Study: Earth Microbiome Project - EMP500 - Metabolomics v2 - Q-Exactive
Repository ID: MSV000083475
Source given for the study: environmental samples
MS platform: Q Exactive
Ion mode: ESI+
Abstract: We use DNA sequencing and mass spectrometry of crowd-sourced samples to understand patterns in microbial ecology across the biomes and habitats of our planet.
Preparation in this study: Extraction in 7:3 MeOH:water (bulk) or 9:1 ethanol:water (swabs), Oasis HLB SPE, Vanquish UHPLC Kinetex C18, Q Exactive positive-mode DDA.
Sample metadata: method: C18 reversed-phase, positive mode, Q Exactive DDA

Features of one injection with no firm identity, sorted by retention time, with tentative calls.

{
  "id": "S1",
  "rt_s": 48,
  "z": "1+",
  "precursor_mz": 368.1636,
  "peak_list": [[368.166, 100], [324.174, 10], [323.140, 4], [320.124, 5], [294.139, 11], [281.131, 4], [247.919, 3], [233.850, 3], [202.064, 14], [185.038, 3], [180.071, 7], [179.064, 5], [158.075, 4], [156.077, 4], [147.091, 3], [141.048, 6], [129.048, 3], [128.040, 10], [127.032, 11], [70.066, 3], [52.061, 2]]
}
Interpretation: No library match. Ranked ion formulas (unconfirmed): C17H26N3O4S+, score 0.30. Losses from the precursor: CO2 to 324.174. Small ions: 156.077 C6H10N3O2+, 147.091 C9H11N2+.

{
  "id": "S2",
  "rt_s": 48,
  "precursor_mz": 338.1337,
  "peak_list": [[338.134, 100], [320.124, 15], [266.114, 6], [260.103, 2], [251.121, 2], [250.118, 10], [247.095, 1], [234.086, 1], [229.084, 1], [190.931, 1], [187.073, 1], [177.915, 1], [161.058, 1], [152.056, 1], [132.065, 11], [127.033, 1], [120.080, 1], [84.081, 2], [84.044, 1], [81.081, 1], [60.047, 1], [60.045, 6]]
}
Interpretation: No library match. Ranked ion formulas (unconfirmed): C15H20N3O6+, score 0.62. The first would be C15H19N3O6 as [M+H]+. Assuming C15H20N3O6+: fragment formulas: 320.124 C15H18N3O5+, 266.114 C12H16N3O4+, 260.103 C13H14N3O3+, 250.118 C12H16N3O3+, 152.056 C4H10NO5+, 132.065 C5H10NO3+, 120.080 C8H10N+, 84.081 C5H10N+, 84.044 C4H6NO+, 60.045 C2H6NO+. Losses from the precursor: H2O to 320.124.

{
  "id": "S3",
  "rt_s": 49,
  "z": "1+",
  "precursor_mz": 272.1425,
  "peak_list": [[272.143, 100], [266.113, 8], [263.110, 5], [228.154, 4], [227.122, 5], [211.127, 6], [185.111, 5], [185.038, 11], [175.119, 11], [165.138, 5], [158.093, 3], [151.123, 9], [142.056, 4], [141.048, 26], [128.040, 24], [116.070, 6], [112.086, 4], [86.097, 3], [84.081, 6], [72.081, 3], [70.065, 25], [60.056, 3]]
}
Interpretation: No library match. Ranked ion formulas (unconfirmed): C12H22N3O2S+, score 0.34. Losses from the precursor: CO2 to 228.154, CH3NO to 227.122. Small ions: 165.138 C10H17N2+, 151.123 C9H15N2+, 116.070 C5H10NO2+, 112.086 C5H10N3+, 86.097 C5H12N+, 84.081 C5H10N+, 72.081 C4H10N+, 70.065 C4H8N+.

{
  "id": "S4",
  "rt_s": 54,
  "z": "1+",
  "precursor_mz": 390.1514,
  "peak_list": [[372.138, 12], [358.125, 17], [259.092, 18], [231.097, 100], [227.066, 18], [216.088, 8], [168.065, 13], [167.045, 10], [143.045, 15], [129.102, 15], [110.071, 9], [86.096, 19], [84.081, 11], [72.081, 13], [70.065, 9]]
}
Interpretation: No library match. Ranked ion formulas (unconfirmed): C15H24N3O9+, score 0.44; C16H20N7O5+, score 0.26. Losses from the precursor: CH4O to 358.125. Small ions: 168.065 C8H10NO3+, 143.045 C5H7N2O3+, 129.102 C6H13N2O+, 110.071 C5H8N3+, 86.096 C5H12N+, 84.081 C5H10N+, 72.081 C4H10N+, 70.065 C4H8N+.

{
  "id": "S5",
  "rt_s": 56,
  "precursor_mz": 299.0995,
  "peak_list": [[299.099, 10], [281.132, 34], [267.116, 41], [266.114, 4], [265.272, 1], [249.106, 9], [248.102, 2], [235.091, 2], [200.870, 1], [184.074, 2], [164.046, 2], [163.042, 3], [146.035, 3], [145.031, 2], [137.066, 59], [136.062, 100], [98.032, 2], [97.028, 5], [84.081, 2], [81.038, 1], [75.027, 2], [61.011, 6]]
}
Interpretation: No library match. No confident formula. Small ions: 136.062 C5H6N5+, 97.028 C5H5O2+.

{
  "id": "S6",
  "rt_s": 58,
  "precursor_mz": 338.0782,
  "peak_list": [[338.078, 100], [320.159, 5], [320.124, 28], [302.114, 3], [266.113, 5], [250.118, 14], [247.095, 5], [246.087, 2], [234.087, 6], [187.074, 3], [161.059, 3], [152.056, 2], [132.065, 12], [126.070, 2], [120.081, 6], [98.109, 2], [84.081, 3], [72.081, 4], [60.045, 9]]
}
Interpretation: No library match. No confident formula. Small ions: 132.065 C5H10NO3+, 120.081 C8H10N+, 84.081 C5H10N+, 72.081 C4H10N+, 60.045 C2H6NO+.

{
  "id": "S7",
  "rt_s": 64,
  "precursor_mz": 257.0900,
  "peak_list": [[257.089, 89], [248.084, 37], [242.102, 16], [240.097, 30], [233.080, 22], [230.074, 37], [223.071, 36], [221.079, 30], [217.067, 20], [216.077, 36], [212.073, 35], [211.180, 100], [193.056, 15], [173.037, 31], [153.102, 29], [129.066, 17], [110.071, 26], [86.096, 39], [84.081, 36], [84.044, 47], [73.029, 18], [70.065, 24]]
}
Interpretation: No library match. No confident formula. Small ions: 153.102 C8H13N2O+, 110.071 C5H8N3+, 86.096 C5H12N+, 84.081 C5H10N+, 84.044 C4H6NO+, 73.029 C3H5O2+, 70.065 C4H8N+.

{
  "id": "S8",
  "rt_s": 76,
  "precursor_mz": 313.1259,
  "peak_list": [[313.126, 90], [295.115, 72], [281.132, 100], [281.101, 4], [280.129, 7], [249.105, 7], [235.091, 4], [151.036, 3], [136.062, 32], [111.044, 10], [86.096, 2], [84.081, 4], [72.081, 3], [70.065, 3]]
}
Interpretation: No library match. No confident formula. Losses from the precursor: H2O to 295.115. Small ions: 136.062 C5H6N5+, 111.044 C6H7O2+.
